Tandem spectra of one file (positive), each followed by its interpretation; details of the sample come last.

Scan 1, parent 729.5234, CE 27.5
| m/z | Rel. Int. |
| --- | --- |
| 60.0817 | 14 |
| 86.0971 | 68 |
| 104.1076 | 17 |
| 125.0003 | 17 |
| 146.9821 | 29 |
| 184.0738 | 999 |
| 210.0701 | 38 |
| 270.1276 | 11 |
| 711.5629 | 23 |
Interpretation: Ion formula probably C38H76NNaO8P+. What was isolated is the M+1 isotope of that ion. Estimated probability 0.84. The spectrum may be mixed. RT = 9.9 min

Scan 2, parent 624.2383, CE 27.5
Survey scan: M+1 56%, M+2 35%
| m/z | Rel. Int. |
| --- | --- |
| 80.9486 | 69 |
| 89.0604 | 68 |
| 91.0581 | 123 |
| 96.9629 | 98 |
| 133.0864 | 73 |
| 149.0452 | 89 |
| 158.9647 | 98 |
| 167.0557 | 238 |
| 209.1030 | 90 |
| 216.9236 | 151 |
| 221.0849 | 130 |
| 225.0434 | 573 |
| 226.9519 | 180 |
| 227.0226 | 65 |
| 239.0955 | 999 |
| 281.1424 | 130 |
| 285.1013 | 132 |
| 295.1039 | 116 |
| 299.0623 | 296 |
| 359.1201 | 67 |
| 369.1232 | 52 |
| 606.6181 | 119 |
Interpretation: Likely siloxane background ion. Estimated probability 0.95. RT = 16.4 min

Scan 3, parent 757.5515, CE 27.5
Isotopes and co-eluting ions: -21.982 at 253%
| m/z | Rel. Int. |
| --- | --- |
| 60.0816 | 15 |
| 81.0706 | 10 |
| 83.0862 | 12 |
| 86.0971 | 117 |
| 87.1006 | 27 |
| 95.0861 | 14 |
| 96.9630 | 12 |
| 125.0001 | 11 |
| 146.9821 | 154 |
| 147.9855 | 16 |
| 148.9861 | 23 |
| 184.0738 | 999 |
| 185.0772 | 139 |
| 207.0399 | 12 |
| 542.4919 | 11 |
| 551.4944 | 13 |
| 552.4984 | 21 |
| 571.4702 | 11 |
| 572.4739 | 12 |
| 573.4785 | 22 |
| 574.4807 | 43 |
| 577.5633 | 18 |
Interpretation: Ion formula probably C41H78N2O8P+. Another ion of the same compound would help confirm this. Estimated probability 0.67. RT = 9.9 min.
Fragment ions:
  184.0738 = C5H15NO4P+
  86.0971 = C5H12N+

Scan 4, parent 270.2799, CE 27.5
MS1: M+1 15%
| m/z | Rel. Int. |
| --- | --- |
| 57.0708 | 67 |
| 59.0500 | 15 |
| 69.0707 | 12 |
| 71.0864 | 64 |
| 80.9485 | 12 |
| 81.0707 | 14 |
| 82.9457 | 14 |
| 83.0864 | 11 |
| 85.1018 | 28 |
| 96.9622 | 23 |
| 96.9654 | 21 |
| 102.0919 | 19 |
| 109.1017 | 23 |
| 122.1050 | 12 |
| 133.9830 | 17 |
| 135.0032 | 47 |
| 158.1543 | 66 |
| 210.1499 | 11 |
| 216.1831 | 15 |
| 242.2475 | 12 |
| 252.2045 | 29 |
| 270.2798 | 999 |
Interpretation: Ion formula probably C17H36NO+. Estimated probability 0.80. RT = 4.7 min.
Fragment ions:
  270.2798 = C17H36NO+ precursor
  158.1543 = C9H20NO+
  109.1017 = C8H13+
  102.0919 = C5H12NO+
  85.1018 = C6H13+
  83.0864 = C6H11+
  81.0707 = C6H9+
  71.0864 = C5H11+
  69.0707 = C5H9+
  59.0500 = C3H7O+
  57.0708 = C4H9+
Ranked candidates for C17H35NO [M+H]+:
  Capsi-amide, CC(=O)NCCCCCCCCCCCCC(C)C (0.22)
  none of these (0.78)

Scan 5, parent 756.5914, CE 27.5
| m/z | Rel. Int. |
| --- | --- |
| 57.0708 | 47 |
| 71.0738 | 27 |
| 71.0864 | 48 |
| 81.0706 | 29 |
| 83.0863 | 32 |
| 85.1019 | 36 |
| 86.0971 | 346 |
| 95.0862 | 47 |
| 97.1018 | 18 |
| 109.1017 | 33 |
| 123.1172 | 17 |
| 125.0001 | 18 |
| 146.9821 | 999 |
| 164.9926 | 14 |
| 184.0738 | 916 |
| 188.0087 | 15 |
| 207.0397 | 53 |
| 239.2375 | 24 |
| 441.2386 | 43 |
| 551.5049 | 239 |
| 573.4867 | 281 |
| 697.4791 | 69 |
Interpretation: Ion formula probably C43H83NO7P+. Estimated probability 0.89. The spectrum may be mixed. RT = 11.4 min.
Fragment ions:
  551.5049 = C35H67O4+
  184.0738 = C5H15NO4P+
  95.0862 = C7H11+
  86.0971 = C5H12N+
  71.0864 = C5H11+
  57.0708 = C4H9+

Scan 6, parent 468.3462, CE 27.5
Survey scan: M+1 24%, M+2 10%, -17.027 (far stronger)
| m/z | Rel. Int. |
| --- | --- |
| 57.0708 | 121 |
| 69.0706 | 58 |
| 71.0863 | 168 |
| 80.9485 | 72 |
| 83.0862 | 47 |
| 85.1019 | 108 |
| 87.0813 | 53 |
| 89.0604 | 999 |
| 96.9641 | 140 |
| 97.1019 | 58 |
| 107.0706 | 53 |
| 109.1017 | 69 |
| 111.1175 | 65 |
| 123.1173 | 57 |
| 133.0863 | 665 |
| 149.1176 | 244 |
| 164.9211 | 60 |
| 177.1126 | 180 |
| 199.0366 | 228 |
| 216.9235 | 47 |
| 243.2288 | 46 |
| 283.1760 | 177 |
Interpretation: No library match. Ranked ion formulas (unconfirmed): C23H51NO6P+ (score 0.64, explains 57%). Top candidate: [M+H]+ of C23H50NO6P. Under C23H51NO6P+: fragments: 199.0366 C5H12O6P+, 149.1176 C7H17O3+, 123.1173 C9H15+, 111.1175 C8H15+, 109.1017 C8H13+, 107.0706 C4H11O3+, 97.1019 C7H13+, 87.0813 C5H11O+, 85.1019 C6H13+, 83.0862 C6H11+, 71.0863 C5H11+, 69.0706 C5H9+, 57.0708 C4H9+. RT = 5.9 min

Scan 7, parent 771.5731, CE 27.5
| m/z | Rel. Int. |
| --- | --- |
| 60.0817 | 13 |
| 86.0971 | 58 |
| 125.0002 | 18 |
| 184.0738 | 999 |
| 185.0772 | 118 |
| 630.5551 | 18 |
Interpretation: Ion formula probably C43H81NO8P+. The spectrum may be mixed. RT = 12.2 min

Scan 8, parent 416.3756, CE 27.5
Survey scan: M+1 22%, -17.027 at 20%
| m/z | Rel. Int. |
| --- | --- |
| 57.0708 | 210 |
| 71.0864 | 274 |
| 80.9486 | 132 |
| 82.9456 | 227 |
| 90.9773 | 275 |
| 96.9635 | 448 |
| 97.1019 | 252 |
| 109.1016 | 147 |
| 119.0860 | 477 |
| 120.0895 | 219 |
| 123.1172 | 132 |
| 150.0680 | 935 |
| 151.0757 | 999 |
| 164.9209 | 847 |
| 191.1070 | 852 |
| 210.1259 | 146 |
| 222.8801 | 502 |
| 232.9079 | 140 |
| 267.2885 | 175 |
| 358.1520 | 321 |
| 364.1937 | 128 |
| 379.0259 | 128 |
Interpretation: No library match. Ranked ion formulas (unconfirmed): C24H50NO4+ (score 0.17, explains 45%). Fragments with one fitting formula: 123.1172 C9H15+, 119.0860 C9H11+, 109.1016 C8H13+, 97.1019 C7H13+. RT = 6.9 min

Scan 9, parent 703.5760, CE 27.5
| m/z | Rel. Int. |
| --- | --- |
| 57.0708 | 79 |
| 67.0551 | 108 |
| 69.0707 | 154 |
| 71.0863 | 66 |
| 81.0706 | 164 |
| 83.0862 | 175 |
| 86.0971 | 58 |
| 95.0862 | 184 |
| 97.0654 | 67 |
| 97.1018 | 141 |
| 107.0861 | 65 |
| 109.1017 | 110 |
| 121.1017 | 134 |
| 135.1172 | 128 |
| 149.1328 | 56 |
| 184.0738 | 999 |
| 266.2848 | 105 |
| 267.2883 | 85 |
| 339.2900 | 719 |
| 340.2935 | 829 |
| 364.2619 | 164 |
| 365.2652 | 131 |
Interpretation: Ion formula probably C39H80N2O6P+. Estimated probability 0.84. The spectrum may be mixed. RT = 12.2 min.
Fragment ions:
  364.2619 = C18H39NO4P+
  339.2900 = C21H39O3+
  266.2848 = C18H36N+
  184.0738 = C5H15NO4P+
  149.1328 = C11H17+
  135.1172 = C10H15+
  121.1017 = C9H13+
  109.1017 = C8H13+
  107.0861 = C8H11+
  97.1018 = C7H13+
  97.0654 = C6H9O+
  95.0862 = C7H11+
  86.0971 = C5H12N+
  83.0862 = C6H11+
  81.0706 = C6H9+
  71.0863 = C5H11+
  69.0707 = C5H9+
  67.0551 = C5H7+
  57.0708 = C4H9+

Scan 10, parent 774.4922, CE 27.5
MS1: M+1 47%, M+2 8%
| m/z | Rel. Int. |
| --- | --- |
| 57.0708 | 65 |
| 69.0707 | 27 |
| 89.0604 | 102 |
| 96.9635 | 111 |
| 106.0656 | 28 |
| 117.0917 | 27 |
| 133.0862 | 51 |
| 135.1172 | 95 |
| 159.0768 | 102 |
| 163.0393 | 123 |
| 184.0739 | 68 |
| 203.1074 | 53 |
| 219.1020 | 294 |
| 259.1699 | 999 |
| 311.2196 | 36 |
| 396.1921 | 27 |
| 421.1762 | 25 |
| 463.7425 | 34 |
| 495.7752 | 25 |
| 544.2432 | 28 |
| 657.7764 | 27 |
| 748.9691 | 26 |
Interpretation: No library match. No confident formula. Fragments with one fitting formula: 159.0768 C6H11N2O3+, 135.1172 C10H15+, 133.0862 C6H13O3+, 89.0604 C4H9O2+. RT = 4.2 min

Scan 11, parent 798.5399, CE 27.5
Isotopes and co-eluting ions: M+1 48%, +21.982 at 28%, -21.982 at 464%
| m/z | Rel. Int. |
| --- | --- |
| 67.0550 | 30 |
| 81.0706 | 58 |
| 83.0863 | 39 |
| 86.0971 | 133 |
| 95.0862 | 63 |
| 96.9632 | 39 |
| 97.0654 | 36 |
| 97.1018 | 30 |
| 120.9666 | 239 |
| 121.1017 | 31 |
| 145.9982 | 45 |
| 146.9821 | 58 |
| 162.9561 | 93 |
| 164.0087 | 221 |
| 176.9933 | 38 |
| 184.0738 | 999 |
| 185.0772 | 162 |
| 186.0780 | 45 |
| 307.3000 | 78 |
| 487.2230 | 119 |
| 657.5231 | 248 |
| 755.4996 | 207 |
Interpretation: Ion formula probably C45H78NNaO7P+. Another ion of the same compound would help confirm this. Estimated probability 0.61. RT = 11.8 min.
Fragment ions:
  755.4996 = C43H73NaO7P+
  657.5231 = C43H70NaO3+
  487.2230 = C25H37NaO6P+
  307.3000 = C21H39O+
  164.0087 = C2H8NNaO4P+
  146.9821 = C2H5NaO4P+
  145.9982 = C2H6NNaO3P+
  95.0862 = C7H11+
  86.0971 = C5H12N+
  81.0706 = C6H9+

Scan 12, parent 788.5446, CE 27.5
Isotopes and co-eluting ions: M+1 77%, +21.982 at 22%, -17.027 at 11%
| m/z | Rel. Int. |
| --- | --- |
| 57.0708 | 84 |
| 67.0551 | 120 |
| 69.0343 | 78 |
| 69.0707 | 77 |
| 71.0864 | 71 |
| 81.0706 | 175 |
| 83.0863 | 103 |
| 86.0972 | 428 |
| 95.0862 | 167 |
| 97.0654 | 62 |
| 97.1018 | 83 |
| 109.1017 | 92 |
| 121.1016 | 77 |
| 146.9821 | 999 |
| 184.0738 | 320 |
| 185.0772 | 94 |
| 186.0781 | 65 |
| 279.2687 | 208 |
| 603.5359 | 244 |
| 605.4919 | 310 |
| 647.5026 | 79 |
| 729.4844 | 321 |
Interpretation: Ion formula C42H79NO10P+; adduct and structure open. This scan alone may not settle the call. Estimated probability 0.96. RT = 10.3 min.
Fragment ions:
  647.5026 = C36H72O7P+
  605.4919 = C34H70O6P+
  603.5359 = C39H71O4+
  279.2687 = C19H35O+
  184.0738 = C5H15NO4P+
  121.1016 = C9H13+
  109.1017 = C8H13+
  97.1018 = C7H13+
  97.0654 = C6H9O+
  95.0862 = C7H11+
  86.0972 = C5H12N+
  83.0863 = C6H11+
  81.0706 = C6H9+
  71.0864 = C5H11+
  69.0707 = C5H9+
  69.0343 = C4H5O+
  67.0551 = C5H7+
  57.0708 = C4H9+

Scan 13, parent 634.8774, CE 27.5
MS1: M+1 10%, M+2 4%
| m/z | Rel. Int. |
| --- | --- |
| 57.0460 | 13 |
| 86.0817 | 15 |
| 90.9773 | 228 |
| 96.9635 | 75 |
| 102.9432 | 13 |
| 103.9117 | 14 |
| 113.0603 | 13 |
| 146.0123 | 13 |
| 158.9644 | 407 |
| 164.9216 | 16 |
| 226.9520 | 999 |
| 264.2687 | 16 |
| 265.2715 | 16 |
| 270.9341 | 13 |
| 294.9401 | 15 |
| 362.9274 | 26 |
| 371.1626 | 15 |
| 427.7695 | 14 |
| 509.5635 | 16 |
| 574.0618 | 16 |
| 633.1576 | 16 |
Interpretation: Likely inorganic or metal-containing ion. Estimated probability 0.80. RT = 17.1 min

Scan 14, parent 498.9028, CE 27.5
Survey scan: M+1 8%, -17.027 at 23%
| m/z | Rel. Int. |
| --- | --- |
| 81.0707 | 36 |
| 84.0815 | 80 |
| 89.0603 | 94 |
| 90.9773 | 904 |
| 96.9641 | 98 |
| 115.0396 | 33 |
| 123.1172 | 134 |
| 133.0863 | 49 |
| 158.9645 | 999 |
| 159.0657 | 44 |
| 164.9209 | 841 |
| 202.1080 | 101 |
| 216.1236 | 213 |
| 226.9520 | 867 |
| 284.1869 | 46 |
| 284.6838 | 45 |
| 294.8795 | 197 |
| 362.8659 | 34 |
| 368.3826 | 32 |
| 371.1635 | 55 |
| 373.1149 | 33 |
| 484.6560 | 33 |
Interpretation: Likely inorganic or metal-containing ion. Estimated probability 0.80. RT = 6.7 min

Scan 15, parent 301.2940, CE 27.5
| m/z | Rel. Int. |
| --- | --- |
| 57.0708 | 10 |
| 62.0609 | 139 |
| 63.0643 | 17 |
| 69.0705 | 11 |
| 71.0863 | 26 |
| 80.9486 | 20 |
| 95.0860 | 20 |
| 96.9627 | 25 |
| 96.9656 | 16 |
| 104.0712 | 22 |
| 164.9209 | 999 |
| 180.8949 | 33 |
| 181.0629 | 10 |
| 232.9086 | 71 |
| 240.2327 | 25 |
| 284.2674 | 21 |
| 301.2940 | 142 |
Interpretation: Ion formula C18H38NO2+; adduct and structure open. What was isolated is the M+1 isotope of that ion. The spectrum may be mixed. RT = 4.3 min

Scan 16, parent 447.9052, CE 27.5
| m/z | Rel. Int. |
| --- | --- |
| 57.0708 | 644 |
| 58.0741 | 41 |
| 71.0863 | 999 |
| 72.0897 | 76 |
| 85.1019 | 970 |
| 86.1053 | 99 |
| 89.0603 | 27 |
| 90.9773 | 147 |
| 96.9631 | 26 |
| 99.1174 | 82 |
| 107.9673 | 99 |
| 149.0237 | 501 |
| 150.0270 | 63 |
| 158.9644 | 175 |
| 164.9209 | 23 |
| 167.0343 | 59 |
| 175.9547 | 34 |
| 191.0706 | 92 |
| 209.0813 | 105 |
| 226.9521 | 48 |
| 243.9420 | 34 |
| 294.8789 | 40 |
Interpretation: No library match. No confident formula. Fragments with one fitting formula: 99.1174 C7H15+, 85.1019 C6H13+. The spectrum may be mixed. RT = 7.4 min

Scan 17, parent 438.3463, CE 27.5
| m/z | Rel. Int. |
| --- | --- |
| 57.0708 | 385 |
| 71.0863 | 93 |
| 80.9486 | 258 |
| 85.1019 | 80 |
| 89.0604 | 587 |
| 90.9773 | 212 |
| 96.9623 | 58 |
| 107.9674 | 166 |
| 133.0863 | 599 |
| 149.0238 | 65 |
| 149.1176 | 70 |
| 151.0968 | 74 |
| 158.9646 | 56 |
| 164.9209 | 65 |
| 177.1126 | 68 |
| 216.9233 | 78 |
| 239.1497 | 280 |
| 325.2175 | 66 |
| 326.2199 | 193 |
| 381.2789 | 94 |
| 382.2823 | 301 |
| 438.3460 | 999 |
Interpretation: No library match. No confident formula. Fragments with one fitting formula: 151.0968 C6H15O4+, 149.1176 C7H17O3+, 133.0863 C6H13O3+, 89.0604 C4H9O2+, 85.1019 C6H13+. Possible markers: 133.0863 (polyethylene glycol unit), 89.0604 (polyethylene glycol unit). The spectrum may be mixed. RT = 6.5 min

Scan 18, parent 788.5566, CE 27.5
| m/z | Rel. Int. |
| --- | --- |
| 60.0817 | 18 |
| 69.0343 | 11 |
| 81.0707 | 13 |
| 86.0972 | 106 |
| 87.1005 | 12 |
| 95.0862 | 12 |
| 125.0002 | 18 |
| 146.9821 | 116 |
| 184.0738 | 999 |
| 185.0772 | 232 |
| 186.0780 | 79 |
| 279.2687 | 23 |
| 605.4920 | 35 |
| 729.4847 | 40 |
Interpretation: Ion formula probably C44H80NNaO7P+. Estimated probability 0.89. The spectrum may be mixed. RT = 11.0 min.
Fragment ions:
  146.9821 = C2H5NaO4P+
  86.0972 = C5H12N+

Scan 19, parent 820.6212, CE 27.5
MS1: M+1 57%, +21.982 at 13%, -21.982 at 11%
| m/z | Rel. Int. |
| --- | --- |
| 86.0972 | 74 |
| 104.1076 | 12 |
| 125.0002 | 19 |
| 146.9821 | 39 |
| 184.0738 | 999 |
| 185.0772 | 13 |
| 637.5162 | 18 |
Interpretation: Ion C48H87NO7P+, likely [M+H]+ of C48H86NO7P; structure open. Estimated probability 0.85. RT = 10.7 min.
Fragment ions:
  184.0738 = C5H15NO4P+
  86.0972 = C5H12N+

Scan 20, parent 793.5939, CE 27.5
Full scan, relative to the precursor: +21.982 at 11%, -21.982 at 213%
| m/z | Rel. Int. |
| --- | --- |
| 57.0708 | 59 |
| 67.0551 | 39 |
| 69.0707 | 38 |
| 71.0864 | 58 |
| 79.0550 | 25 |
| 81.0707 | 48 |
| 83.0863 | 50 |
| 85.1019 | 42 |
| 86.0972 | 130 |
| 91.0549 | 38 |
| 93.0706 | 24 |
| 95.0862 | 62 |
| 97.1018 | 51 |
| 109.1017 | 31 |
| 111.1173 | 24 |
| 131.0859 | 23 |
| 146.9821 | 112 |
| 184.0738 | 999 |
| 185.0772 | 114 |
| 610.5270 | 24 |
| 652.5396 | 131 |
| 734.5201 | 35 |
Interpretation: Probably PC O-38:6, C46H82NO7P, as [M+H]+. What was isolated is the M+1 isotope of that ion. Estimated probability 0.77. RT = 11.2 min

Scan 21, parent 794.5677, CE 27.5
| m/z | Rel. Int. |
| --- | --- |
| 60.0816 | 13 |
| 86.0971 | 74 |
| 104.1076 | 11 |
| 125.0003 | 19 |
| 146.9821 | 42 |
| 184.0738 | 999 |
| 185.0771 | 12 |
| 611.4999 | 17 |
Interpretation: Ion formula probably C45H81NO8P+. The spectrum may be mixed. RT = 10.9 min.
Fragment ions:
  184.0738 = C5H15NO4P+
  86.0971 = C5H12N+

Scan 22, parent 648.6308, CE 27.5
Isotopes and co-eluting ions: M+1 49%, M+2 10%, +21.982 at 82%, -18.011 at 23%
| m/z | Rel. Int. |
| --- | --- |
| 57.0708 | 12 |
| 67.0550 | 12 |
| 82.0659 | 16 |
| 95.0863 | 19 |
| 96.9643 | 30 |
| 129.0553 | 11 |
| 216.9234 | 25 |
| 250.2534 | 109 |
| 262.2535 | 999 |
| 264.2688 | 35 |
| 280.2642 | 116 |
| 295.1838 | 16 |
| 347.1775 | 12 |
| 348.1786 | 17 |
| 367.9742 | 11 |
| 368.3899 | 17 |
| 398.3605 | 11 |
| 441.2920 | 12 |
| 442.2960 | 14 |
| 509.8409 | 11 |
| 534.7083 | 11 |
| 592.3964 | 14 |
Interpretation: Tentatively the lipid Cer 42:2;O2 (C42H81NO3, [M+H]+). Estimated probability 0.60. RT = 15.8 min.
Fragment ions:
  280.2642 = C18H34NO+
  262.2535 = C18H32N+
  250.2534 = C17H32N+

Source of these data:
Organism: Homo sapiens
Acquired on: Thermo Q Exactive Orbitrap
Clinical group: healthy
Extract: acetonitrile phase (polar lipids)
Material: adipose tissue
This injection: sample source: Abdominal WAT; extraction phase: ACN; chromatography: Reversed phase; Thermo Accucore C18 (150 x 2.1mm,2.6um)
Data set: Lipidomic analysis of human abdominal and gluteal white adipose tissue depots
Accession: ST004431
